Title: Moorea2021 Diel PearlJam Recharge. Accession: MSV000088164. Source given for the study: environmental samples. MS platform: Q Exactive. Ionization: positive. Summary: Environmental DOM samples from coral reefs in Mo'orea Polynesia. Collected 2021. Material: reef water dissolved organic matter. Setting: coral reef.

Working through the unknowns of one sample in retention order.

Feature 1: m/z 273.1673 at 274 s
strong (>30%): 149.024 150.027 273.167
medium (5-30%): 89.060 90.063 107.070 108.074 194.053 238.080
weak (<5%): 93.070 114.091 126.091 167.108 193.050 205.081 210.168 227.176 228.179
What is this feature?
Composition C12H26NaO5+; not identified further. Another ion of the same compound would help confirm this.

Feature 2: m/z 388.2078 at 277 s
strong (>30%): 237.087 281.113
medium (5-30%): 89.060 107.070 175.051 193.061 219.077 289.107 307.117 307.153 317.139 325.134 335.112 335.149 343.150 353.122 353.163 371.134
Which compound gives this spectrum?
Precursor loses C2H7N to 343.150. Low-mass fragments fit 107.070 C4H11O3+, 89.060 C4H9O2+.

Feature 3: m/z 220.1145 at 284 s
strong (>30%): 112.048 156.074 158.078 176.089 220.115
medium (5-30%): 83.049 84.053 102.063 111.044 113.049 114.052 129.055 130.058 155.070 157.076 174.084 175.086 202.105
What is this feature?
Precursor loses H2O to 202.105.

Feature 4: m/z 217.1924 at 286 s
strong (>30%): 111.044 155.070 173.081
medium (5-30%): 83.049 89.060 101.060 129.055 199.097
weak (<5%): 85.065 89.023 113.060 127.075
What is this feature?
Low-mass fragments fit 89.060 C4H9O2+.

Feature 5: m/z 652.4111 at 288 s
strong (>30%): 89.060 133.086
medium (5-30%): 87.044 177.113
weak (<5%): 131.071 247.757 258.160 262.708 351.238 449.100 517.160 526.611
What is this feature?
Likely HO-PEG14-OH, OCCOCCOCCOCCOCCOCCOCCOCCOCCOCCOCCOCCOCCOCCO (C28H58O15, [M+NH4]+). (p = 0.85).
Annotated peaks: m/z 87.044 C4H7O2+ | m/z 89.060 C4H9O2+ | m/z 133.086 C6H13O3+ | m/z 177.113 C8H17O4+
Ranked candidates for C28H58O15 [M+NH4]+: 85% HO-PEG14-OH, OCCOCCOCCOCCOCCOCCOCCOCCOCCOCCOCCOCCOCCOCCO | 15% other

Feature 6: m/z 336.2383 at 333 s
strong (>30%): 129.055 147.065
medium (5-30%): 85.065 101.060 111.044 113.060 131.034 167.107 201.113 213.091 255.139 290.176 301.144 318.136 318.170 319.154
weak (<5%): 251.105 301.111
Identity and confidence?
Ion C16H34NO6+, likely [M+NH4]+ of C16H30O6; structure open. (p = 0.88).
Annotated peaks: m/z 85.065 C5H9O+ | m/z 101.060 C5H9O2+ | m/z 111.044 C6H7O2+ | m/z 113.060 C6H9O2+ | m/z 129.055 C6H9O3+ | m/z 131.034 C5H7O4+ | m/z 147.065 C6H11O4+ | m/z 167.107 C10H15O2+

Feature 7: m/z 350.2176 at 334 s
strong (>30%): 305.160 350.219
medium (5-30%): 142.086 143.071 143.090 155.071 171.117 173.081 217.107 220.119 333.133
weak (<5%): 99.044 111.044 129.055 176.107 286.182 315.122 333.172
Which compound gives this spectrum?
Precursor loses C2H7N to 305.160. Candidate ion formulas, none certain: C16H32NO7+ (score 0.68, explains 74%). If C16H32NO7+: peaks explained: 305.160 C14H25O7+, 220.119 C9H18NO5+, 217.107 C10H17O5+, 176.107 C11H14NO+, 173.081 C8H13O4+, 171.117 C13H15+, 155.071 C8H11O3+, 143.071 C7H11O3+, 129.055 C6H9O3+, 111.044 C6H7O2+, 99.044 C5H7O2+.

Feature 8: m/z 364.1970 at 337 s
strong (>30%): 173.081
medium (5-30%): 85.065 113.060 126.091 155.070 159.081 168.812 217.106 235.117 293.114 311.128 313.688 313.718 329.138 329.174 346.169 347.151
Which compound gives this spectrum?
Low-mass fragments fit 113.060 C6H9O2+, 85.065 C5H9O+. Candidate ion formulas, none certain: C16H30NO8+ (score 0.48, explains 52%).

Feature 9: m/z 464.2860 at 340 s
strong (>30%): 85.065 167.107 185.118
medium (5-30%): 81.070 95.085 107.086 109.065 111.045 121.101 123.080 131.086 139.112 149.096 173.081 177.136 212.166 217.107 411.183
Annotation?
Candidate ion formulas, none certain: C22H42NO9+ (score 0.74, explains 93%). The first would be C22H38O9 as [M+NH4]+. If C22H42NO9+: peaks explained: 217.107 C10H17O5+, 185.118 C10H17O3+, 173.081 C8H13O4+, 167.107 C10H15O2+, 149.096 C10H13O+, 139.112 C9H15O+, 131.086 C10H11+, 123.080 C8H11O+, 121.101 C9H13+, 111.045 C6H7O2+, 109.065 C7H9O+, 107.086 C8H11+, 95.085 C7H11+, 85.065 C5H9O+, 81.070 C6H9+.

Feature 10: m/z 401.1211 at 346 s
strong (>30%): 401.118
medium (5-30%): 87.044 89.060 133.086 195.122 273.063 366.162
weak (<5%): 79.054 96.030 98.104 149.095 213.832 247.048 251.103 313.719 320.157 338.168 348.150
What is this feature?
Low-mass fragments fit 133.086 C6H13O3+, 89.060 C4H9O2+, 87.044 C4H7O2+, 79.054 C6H7+.

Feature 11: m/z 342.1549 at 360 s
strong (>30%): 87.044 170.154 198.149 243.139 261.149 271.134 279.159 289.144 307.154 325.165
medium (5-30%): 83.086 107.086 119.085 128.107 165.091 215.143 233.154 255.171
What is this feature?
Composition C16H24NO7+; not identified further.

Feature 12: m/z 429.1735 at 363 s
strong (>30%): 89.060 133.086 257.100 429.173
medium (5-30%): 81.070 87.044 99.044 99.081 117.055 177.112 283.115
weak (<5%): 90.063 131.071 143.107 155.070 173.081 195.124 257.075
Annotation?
Ion C18H30NaO10+, likely [M+Na]+ of C18H30O10; structure open. Another ion of the same compound would help confirm this. (p = 0.77).
Annotated peaks: m/z 81.070 C6H9+ | m/z 87.044 C4H7O2+ | m/z 89.060 C4H9O2+ | m/z 99.044 C5H7O2+ | m/z 99.081 C6H11O+ | m/z 117.055 C5H9O3+ | m/z 131.071 C6H11O3+ | m/z 133.086 C6H13O3+ | m/z 143.107 C8H15O2+ | m/z 155.070 C8H11O3+ | m/z 173.081 C8H13O4+ | m/z 177.112 C8H17O4+ | m/z 195.124 C8H19O5+ | m/z 257.100 C10H18NaO6+ | m/z 283.115 C12H20NaO6+ | m/z 429.173 C18H30NaO10+ (precursor)

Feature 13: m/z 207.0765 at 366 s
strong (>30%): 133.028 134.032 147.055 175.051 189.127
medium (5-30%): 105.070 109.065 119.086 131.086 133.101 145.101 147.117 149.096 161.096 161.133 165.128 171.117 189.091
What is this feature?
Ion formula probably C10H11N2O3+. May be an in-source fragment. (p = 0.82).
Annotated peaks: m/z 105.070 C8H9+ | m/z 109.065 C7H9O+ | m/z 119.086 C9H11+ | m/z 133.028 C8H5O2+ | m/z 147.055 C8H7N2O+ | m/z 175.051 C9H7N2O2+

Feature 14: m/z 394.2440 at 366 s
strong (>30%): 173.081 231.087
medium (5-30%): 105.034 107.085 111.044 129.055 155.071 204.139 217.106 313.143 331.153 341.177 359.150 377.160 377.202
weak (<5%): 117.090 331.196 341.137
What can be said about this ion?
Low-mass fragments fit 155.071 C8H11O3+, 129.055 C6H9O3+, 107.085 C8H11+.

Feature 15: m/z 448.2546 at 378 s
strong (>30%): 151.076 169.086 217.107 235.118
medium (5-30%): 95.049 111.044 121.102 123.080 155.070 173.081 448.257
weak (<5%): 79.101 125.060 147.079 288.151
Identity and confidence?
Ion formula probably C19H39NNaO9+. Another ion of the same compound would help confirm this. (p = 0.68).
Annotated peaks: m/z 95.049 C6H7O+ | m/z 111.044 C6H7O2+ | m/z 123.080 C8H11O+ | m/z 125.060 C7H9O2+ | m/z 151.076 C9H11O2+ | m/z 155.070 C8H11O3+ | m/z 169.086 C9H13O3+ | m/z 173.081 C8H13O4+ | m/z 217.107 C10H17O5+ | m/z 235.118 C10H19O6+ | m/z 448.257 C19H39NNaO9+ (precursor)

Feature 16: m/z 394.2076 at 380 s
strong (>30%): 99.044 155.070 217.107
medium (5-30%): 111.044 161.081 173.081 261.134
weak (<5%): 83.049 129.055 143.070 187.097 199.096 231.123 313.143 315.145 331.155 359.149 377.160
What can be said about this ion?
Ion C17H32NO9+, likely [M+NH4]+ of C17H28O9; structure open. (p = 0.88).
Annotated peaks: m/z 99.044 C5H7O2+ | m/z 111.044 C6H7O2+ | m/z 155.070 C8H11O3+ | m/z 161.081 C7H13O4+ | m/z 173.081 C8H13O4+ | m/z 217.107 C10H17O5+ | m/z 231.123 C11H19O5+ | m/z 261.134 C12H21O6+

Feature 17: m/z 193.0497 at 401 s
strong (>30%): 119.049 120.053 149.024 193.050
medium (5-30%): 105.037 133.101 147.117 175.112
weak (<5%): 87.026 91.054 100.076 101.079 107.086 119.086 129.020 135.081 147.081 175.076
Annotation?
Ion formula probably C10H9O4+. May be an in-source fragment.

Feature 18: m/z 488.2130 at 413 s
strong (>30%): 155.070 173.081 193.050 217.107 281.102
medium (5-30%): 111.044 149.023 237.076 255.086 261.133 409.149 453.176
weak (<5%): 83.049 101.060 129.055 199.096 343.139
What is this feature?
Ion C22H34NO11+, likely [M+NH4]+ of C22H30O11; structure open. (p = 0.75).
Annotated peaks: m/z 111.044 C6H7O2+ | m/z 149.023 C8H5O3+ | m/z 155.070 C8H11O3+ | m/z 173.081 C8H13O4+ | m/z 193.050 C10H9O4+ | m/z 217.107 C10H17O5+ | m/z 237.076 C12H13O5+ | m/z 255.086 C12H15O6+ | m/z 261.133 C12H21O6+ | m/z 281.102 C14H17O6+ | m/z 409.149 C20H25O9+ | m/z 453.176 C22H29O10+

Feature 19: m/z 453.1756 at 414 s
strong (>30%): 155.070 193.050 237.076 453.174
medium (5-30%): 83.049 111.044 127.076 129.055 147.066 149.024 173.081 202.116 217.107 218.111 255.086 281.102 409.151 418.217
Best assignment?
Tentatively O=C1CCCCC(=O)OCCOCCOC(=O)c2cccc(c2)C(=O)OCCOCCO1 or a related isomer (C22H28O10, [M+H]+). Class: Carboxylic acids and derivatives. (p = 0.51).
Annotated peaks: m/z 83.049 C5H7O+ | m/z 111.044 C6H7O2+ | m/z 127.076 C7H11O2+ | m/z 129.055 C6H9O3+ | m/z 147.066 C6H11O4+ | m/z 149.024 C8H5O3+ | m/z 155.070 C8H11O3+ | m/z 173.081 C8H13O4+ | m/z 193.050 C10H9O4+ | m/z 217.107 C10H17O5+ | m/z 237.076 C12H13O5+ | m/z 255.086 C12H15O6+ | m/z 281.102 C14H17O6+ | m/z 409.151 C20H25O9+ | m/z 453.174 C22H29O10+ (precursor)
Ranked candidates for C22H28O10 [M+H]+: 30% O=C1CCCCC(=O)OCCOCCOC(=O)c2ccccc2C(=O)OCCOCCO1 | 23% O=C1CCCCC(=O)OCCOCCOC(=O)c2cccc(c2)C(=O)OCCOCCO1 | 3% O=C1CCCCC(=O)OCCOCCOC(=O)c2ccc(cc2)C(=O)OCCOCCO1 (in silico) | 44% other

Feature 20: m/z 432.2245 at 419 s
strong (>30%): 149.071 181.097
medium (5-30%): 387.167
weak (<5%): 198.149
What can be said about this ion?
Ion formula probably C21H30N5O5+. Class: Benzene and substituted derivatives. (p = 0.69).
Annotated peaks: m/z 149.071 C8H9N2O+ | m/z 181.097 C9H13N2O2+ | m/z 198.149 C11H20NO2+ | m/z 387.167 C19H23N4O5+

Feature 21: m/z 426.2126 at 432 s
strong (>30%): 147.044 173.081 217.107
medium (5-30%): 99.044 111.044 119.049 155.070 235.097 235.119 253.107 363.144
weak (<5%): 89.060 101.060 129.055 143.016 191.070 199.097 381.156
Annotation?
Ion C21H32NO8+, likely [M+NH4]+ of C21H28O8; structure open. (p = 0.83).
Annotated peaks: m/z 99.044 C5H7O2+ | m/z 111.044 C6H7O2+ | m/z 119.049 C8H7O+ | m/z 129.055 C6H9O3+ | m/z 147.044 C9H7O2+ | m/z 155.070 C8H11O3+ | m/z 173.081 C8H13O4+ | m/z 217.107 C10H17O5+ | m/z 235.097 C13H15O4+ | m/z 235.119 C10H19O6+ | m/z 253.107 C13H17O5+ | m/z 363.144 C19H23O7+

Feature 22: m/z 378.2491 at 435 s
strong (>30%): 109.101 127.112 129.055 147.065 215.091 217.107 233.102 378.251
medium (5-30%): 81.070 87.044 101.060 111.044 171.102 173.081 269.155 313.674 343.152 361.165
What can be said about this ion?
Ion formula probably C18H36NO7+. (p = 0.56).
Annotated peaks: m/z 81.070 C6H9+ | m/z 87.044 C4H7O2+ | m/z 101.060 C5H9O2+ | m/z 109.101 C8H13+ | m/z 111.044 C6H7O2+ | m/z 127.112 C8H15O+ | m/z 129.055 C6H9O3+ | m/z 147.065 C6H11O4+ | m/z 171.102 C9H15O3+ | m/z 173.081 C8H13O4+ | m/z 217.107 C10H17O5+ | m/z 233.102 C10H17O6+ | m/z 378.251 C18H36NO7+ (precursor)

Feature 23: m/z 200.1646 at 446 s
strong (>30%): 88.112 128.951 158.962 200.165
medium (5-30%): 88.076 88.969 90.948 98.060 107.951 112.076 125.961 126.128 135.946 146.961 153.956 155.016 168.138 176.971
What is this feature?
Ion C11H22NO2+, likely [M+H]+ of C11H21NO2; structure open.

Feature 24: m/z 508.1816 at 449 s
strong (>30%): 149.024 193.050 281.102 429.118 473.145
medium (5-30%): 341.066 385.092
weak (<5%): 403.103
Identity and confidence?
Tentatively O=C(OCCO)c1ccc(C(=O)OCCOC(=O)c2ccc(C(=O)OCCOCCO)cc2)cc1 or a related isomer (C24H26O11, [M+NH4]+). (p = 0.51).
Annotated peaks: m/z 149.024 C8H5O3+ | m/z 193.050 C10H9O4+ | m/z 281.102 C14H17O6+ | m/z 429.118 C22H21O9+ | m/z 473.145 C24H25O10+
Ranked candidates for C24H26O11 [M+NH4]+: 14% O=C(OCCO)c1ccc(C(=O)OCCOC(=O)c2ccc(C(=O)OCCOCCO)cc2)cc1 | 86% other

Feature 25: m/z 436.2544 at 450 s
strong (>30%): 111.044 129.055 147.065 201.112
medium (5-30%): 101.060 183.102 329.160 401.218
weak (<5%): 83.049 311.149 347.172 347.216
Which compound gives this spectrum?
Likely (AA-BD)2 linear, O=C(O)CCCCC(=O)OCCCCOC(=O)CCCCC(=O)OCCCCO (C20H34O9, [M+NH4]+). Class: Hydroxy acids and derivatives. (p = 0.82).
Annotated peaks: m/z 83.049 C5H7O+ | m/z 101.060 C5H9O2+ | m/z 111.044 C6H7O2+ | m/z 129.055 C6H9O3+ | m/z 147.065 C6H11O4+ | m/z 183.102 C10H15O3+ | m/z 201.112 C10H17O4+ | m/z 401.218 C20H33O8+
Ranked candidates for C20H34O9 [M+NH4]+: 82% (AA-BD)2 linear, O=C(O)CCCCC(=O)OCCCCOC(=O)CCCCC(=O)OCCCCO | 18% other
